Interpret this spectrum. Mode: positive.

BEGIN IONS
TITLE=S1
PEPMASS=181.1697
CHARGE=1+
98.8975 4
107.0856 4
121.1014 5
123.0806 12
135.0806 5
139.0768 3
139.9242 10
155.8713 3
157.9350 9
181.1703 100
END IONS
By mass alone: 121.1014 C9H13+, 107.0856 C8H11+. Formula: undetermined. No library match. tR 227 s.

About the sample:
Instrument: Q Exactive
Study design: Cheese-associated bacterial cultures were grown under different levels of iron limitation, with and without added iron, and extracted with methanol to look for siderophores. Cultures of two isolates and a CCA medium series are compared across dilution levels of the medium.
Run type: blank
Dataset: Cheese culture extracts 20190516
